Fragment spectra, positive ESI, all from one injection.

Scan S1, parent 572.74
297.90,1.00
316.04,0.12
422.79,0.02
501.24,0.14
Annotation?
Reads as inorganic or metal-containing ion. Eluted at 2.8 min.

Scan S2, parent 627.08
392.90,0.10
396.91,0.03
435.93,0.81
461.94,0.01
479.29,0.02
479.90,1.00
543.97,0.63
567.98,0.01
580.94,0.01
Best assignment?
Reads as inorganic or metal-containing ion. Eluted at 10.5 min.

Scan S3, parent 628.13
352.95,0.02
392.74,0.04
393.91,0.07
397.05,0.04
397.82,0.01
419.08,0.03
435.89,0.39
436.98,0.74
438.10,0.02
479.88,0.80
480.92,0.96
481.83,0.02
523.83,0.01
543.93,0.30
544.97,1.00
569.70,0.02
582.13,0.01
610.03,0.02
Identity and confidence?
Reads as inorganic or metal-containing ion. Eluted at 10.6 min.

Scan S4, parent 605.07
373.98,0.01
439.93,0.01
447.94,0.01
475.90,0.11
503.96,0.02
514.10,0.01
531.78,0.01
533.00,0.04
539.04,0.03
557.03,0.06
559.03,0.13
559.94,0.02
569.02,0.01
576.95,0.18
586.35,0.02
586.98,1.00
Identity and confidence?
Reads as inorganic or metal-containing ion. Eluted at 11.2 min.

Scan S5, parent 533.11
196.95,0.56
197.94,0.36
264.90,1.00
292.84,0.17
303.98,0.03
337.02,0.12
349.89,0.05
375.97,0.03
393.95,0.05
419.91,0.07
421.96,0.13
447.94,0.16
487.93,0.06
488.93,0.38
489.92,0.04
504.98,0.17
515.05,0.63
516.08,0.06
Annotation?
Reads as inorganic or metal-containing ion. Eluted at 14.5 min.

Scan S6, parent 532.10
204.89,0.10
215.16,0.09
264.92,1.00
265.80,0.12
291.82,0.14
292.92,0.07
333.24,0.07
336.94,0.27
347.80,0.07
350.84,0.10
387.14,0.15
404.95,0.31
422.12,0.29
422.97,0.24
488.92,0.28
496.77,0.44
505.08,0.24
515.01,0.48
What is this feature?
Reads as inorganic or metal-containing ion. Eluted at 14.7 min.

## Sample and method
Sample origin: Microcystis aeruginosa
Mass spectrometer: LCQ Classic
Study design: Metabolic profiles of Microcystis aeruginosa strains that produce or do not produce microcystin were compared. Runs are labelled MT, NT and WT with three replicates each, measured in duplicate injections.
Project: Microcystis aeruginosa
Tags: proteomics
